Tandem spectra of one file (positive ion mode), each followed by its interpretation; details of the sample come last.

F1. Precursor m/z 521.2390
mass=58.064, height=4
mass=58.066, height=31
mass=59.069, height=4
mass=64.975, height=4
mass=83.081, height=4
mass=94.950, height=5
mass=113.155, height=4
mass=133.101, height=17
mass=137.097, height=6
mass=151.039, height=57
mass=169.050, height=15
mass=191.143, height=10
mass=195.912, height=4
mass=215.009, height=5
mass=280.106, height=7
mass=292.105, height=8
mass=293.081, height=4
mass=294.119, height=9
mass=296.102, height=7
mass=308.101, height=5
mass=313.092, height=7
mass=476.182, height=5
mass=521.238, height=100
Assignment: Likely formula C27H36O10 ([M+H]+, ion C27H37O10+). Class: Tannins. A better scan would help confirm this. tR 4.6 min.
Peak formulas, by exact mass: 133.101 = C10H13+ | 137.097 = C9H13O+ | 151.039 = C8H7O3+ | 169.050 = C8H9O4+ | 191.143 = C13H19O+ | 313.092 = C14H17O8+ | 521.238 = precursor
Possible structures for C27H36O10 [M+H]+ (probability): COc1cc(C(=O)OCC2OC(OC(C)C=CC3C(C)=CC(=O)CC3(C)C)C(O)C(O)C2O)ccc1O (in silico) (0.14) | none of these (0.86)

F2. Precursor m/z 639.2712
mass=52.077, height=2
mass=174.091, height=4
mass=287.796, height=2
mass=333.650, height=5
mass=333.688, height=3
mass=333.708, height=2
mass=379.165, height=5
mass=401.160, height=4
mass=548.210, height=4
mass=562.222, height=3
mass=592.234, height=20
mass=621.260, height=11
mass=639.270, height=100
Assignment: Tentative composition C37H39N2O8+. tR 4.5 min.
Peak formulas, by exact mass: 174.091 = C11H12NO+ | 379.165 = C22H23N2O4+ | 401.160 = C22H25O7+ | 548.210 = C37H28N2O3+• | 562.222 = C35H32NO6+ (loss of C2H7NO2) | 592.234 = C36H34NO7+ (loss of CH5NO) | 621.260 = C37H37N2O7+ (loss of H2O) | 639.270 = precursor
Possible structures for C37H38N2O8 [M+H]+ (probability): COc1cc2c3cc1Oc1c(O)c(OC)cc4c1C(Cc1cc5c(c(c1)Oc1ccc(cc1)CC3[N+](C)([O-])CC2)OCO5)N(C)CC4 (0.10) | none of these (0.90)

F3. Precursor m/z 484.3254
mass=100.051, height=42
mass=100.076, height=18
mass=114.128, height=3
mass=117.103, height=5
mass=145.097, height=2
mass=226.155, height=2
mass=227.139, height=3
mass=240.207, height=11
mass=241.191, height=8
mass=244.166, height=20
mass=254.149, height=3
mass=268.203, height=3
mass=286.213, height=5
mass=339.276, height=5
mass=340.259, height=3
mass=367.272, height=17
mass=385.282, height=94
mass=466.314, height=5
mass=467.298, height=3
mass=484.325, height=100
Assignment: By mass alone: 100.076 C5H10NO+. tR 4.9 min.

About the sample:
Source: Berberis aquifolium
MS platform: Orbitrap Fusion
Study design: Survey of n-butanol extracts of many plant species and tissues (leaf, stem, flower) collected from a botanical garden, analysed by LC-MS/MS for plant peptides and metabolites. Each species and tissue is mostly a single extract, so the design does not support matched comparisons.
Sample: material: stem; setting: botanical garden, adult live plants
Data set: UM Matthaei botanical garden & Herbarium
